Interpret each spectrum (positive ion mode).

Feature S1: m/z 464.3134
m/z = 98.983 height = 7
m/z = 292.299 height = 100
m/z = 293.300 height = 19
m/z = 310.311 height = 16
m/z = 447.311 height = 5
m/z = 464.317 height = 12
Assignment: A weak lead: LPE O-18:2, C23H46NO6P, [M+H]+. (p = 0.56). Observed at 7.4 min.
Peak assignments: 292.299 = C20H38N+; 310.311 = C20H40NO+; 464.317 = C23H47NO6P+ precursor

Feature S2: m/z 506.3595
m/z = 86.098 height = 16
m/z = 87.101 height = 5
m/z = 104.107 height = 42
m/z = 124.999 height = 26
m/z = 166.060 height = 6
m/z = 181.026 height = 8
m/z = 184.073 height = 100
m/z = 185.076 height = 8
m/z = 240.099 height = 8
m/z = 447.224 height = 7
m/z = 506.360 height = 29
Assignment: A weak lead: LPC O-18:2, C26H52NO6P, [M+H]+. (p = 0.51). Observed at 7.4 min.
Peak assignments: 104.107 = C5H14NO+; 124.999 = C2H6O4P+; 181.026 = C5H10O5P+; 184.073 = C5H15NO4P+; 240.099 = C8H19NO5P+; 506.360 = C26H53NO6P+ precursor

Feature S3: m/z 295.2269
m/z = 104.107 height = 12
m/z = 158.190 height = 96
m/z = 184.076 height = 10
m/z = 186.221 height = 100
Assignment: The ion is C18H31O3+. This scan alone may not settle the call. Some main peaks are unassigned, so the spectrum may be mixed. Observed at 7.4 min.

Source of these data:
Source given for the study: food metagenome
Instrument: maXis
Preparation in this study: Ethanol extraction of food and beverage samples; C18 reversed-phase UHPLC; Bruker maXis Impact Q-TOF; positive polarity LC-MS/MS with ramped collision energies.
Extract: ethanol
Method: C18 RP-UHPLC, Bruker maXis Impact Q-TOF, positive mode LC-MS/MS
Material: food and beverage
Title: Global Foodomics dataset 3500
Keywords: food
